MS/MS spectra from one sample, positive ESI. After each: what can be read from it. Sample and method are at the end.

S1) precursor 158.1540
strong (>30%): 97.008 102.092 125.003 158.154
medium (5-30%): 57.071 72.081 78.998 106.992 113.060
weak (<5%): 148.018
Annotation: C9H20NO+; most likely C9H19NO as [M+H]+. No structure assigned. It comes off at 258 s.

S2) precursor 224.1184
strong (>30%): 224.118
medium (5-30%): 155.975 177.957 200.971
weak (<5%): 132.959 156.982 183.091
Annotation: Reads as inorganic or metal-containing ion. It comes off at 259 s.

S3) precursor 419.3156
strong (>30%): 57.071 [C4H9+] 71.086 [C5H11+] 85.102 [C6H13+] 149.023 [C8H5O3+]
medium (5-30%): 224.870 224.893
weak (<5%): 129.078
Annotation: C26H43O4+; most likely C26H42O4 as [M+H]+. No structure assigned. Likely class: Benzene and substituted derivatives. It comes off at 259 s.
Candidates for C26H42O4 [M+H]+, with the chance of each: Diisononyl phthalate, CC(C)CCCCCCOC(=O)c1ccccc1C(=O)OCCCCCCC(C)C, p=30% | Bis(3,5,5-trimethylhexyl) phthalate, CC(CCOC(=O)c1ccccc1C(=O)OCCC(C)CC(C)(C)C)CC(C)(C)C, p=5% | bis(2,4-dimethylheptyl) benzene-1,2-dicarboxylate, CCCC(C)CC(C)COC(=O)c1ccccc1C(=O)OCC(C)CC(C)CCC, p=3% | other, p=62%

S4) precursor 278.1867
strong (>30%): 222.124 [C11H16N3O2+] 278.186 [C15H24N3O2+ precursor]
medium (5-30%): 80.949 118.402 214.379 221.446
weak (<5%): 53.572 77.506
Annotation: Best ion formula, uncertain: C15H24N3O2+. This scan alone may not settle the call. It comes off at 261 s.
Candidates for C15H23N3O2 [M+H]+, with the chance of each: tert-butyl 4-(6-amino-3-pyridinyl)piperidine-1-carboxylate, CC(C)(C)OC(=O)N1CCC(c2ccc(N)nc2)CC1, p=8% | tert-butyl 1-(5-amino-2-pyridinyl)piperidine-4-carboxylate, CC(C)(C)OC(=O)C1CCN(c2ccc(N)cn2)CC1, p=3% | other, p=89%

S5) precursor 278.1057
strong (>30%): 70.041 222.124
medium (5-30%): 125.015 [C7H6Cl+] 278.106 [C14H17ClN3O+ precursor]
weak (<5%): 135.952 160.854 166.060
Annotation: C14H17ClN3O+; most likely C14H16ClN3O as [M+H]+. No structure assigned. Likely class: Benzene and substituted derivatives. It comes off at 263 s.

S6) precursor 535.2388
strong (>30%): 69.034 [C4H5O+] 217.878
medium (5-30%): 87.044 [C4H7O2+] 128.952 155.070 [C8H11O3+] 272.799 400.218 447.479 448.135 464.524
Annotation: Best ion formula, uncertain: C24H39O13+. This ion alone may not settle the call. It comes off at 265 s.

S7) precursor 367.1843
strong (>30%): 105.070 [C8H9+] 200.107 [C13H14NO+]
medium (5-30%): 80.948 172.112 [C12H14N+] 187.225 198.092 [C13H12NO+] 200.086 224.872 224.892 246.094
Annotation: Best ion formula, uncertain: C22H27N2OS+. It comes off at 268 s.

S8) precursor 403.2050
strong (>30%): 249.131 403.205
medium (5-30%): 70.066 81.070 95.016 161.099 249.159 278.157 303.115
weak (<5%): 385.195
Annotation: Tentative formulas, best first: C22H31N2O3S+ (77% of fragment height). Top candidate: [M+H]+ of C22H30N2O3S. Under C22H31N2O3S+: peaks explained: 385.195 C22H29N2O2S+, 278.157 C16H24NOS+, 249.159 C14H21N2O2+, 249.131 C15H21OS+, 161.099 C8H17OS+, 95.016 C2H7O2S+, 81.070 C6H9+, 70.066 C4H8N+. It comes off at 271 s.

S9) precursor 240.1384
strong (>30%): 105.070 [C8H9+ (piece *CCc1ccccc1)] 122.097 [C8H12N+ (piece *NCCc1ccccc1)]
medium (5-30%): 70.066 [C4H8N+] 91.055 [C7H7+ benzyl/tropylium] 220.124 240.137 [C16H18NO+ precursor]
weak (<5%): 81.091 158.153
Annotation: Likely 2-phenyl-N-(2-phenylethyl)acetamide, O=C(Cc1ccccc1)NCCc1ccccc1 (C16H17NO, [M+H]+). Likely class: Benzene and substituted derivatives. It comes off at 272 s.
Candidates for C16H17NO [M+H]+, with the chance of each: 2-phenyl-N-(2-phenylethyl)acetamide, O=C(Cc1ccccc1)NCCc1ccccc1, p=71% | other, p=29%

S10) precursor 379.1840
strong (>30%): 105.070 [C8H9+] 379.184 [C23H27N2OS+ precursor]
medium (5-30%): 217.097 227.118 [C14H15N2O+]
weak (<5%): 79.055 103.055 173.107 [C11H13N2+] 224.897 275.120 331.179
Annotation: C23H27N2OS+; most likely C23H26N2OS as [M+H]+. No structure assigned. It comes off at 273 s.

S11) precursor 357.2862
strong (>30%): 70.066 [C4H8N+] 158.092 [C6H12N3O2+] 175.118 [C6H15N4O2+] 357.286 [C18H37N4O3+ precursor]
medium (5-30%): 72.081 [C4H10N+] 112.087 [C5H10N3+] 115.086 [C5H11N2O+] 116.071 [C5H10NO2+] 298.237 340.260 [C18H34N3O3+]
Annotation: Tentatively Arg-C12:0, CCCCCCCCCCCC(=O)NC(CCCNC(=N)N)C(=O)O or a related isomer (C18H36N4O3, [M+H]+). Likely class: Carboxylic acids and derivatives. It comes off at 277 s.
Candidates for C18H36N4O3 [M+H]+, with the chance of each: Arg-C12:0, CCCCCCCCCCCC(=O)NC(CCCNC(=N)N)C(=O)O, p=66% | other, p=34%

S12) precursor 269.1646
strong (>30%): 191.118 [C11H15N2O+] 269.165 [C17H21N2O+ precursor]
medium (5-30%): 80.949 163.122 [C10H15N2+] 224.884 241.090
Annotation: C17H21N2O+; most likely C17H20N2O as [M+H]+. No structure assigned. Likely class: Benzene and substituted derivatives. This scan alone may not settle the call. It comes off at 278 s.
Candidates for C17H20N2O [M+H]+, with the chance of each: (2,3-diamino-4,5-diethylphenyl)-phenylmethanone, CCc1cc(C(=O)c2ccccc2)c(N)c(N)c1CC, p=13% | (3,6-diamino-2-butylphenyl)-phenylmethanone, CCCCc1c(N)ccc(N)c1C(=O)c1ccccc1, p=4% | [2,4-bis(dimethylamino)phenyl]-phenylmethanone, CN(C)c1ccc(C(=O)c2ccccc2)c(N(C)C)c1, p=3% | other, p=80%

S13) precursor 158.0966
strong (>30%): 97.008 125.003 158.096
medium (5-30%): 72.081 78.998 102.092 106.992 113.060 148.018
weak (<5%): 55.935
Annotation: No confident match or formula. It comes off at 279 s.

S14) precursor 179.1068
strong (>30%): 57.071 [C4H9+] 179.106 [C11H15O2+ precursor]
medium (5-30%): 95.049 [C6H7O+] 121.066 [C8H9O+] 123.045 [C7H7O2+] 155.975 161.097 [C11H13O+]
weak (<5%): 59.050 [C3H7O+] 80.064 154.046
Annotation: [M+H]+ of C11H14O2; best candidate, uncertain: 4-tert-Butylbenzoic acid, CC(C)(C)c1ccc(C(=O)O)cc1. It comes off at 280 s.
Candidates for C11H14O2 [M+H]+, with the chance of each: 4-tert-Butylbenzoic acid, CC(C)(C)c1ccc(C(=O)O)cc1, p=60% | other, p=40%

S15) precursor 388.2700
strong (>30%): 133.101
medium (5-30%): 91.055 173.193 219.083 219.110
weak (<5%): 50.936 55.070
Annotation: By mass alone: 133.101 C10H13+, 91.055 C7H7+. Tentative formulas, best first: C20H38NO6+ (62% of fragment height); C21H42NOS2+ (47% of fragment height). It comes off at 285 s.

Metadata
Sample origin: Escherichia coli
Mass spectrometer: Q Exactive HF
Preparation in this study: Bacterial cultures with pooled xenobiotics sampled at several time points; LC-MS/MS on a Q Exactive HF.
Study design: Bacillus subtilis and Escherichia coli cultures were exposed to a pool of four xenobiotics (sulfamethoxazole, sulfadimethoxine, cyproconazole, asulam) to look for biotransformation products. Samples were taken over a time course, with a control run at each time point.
Sample metadata: time: time point 7; method: Q Exactive HF
Dataset: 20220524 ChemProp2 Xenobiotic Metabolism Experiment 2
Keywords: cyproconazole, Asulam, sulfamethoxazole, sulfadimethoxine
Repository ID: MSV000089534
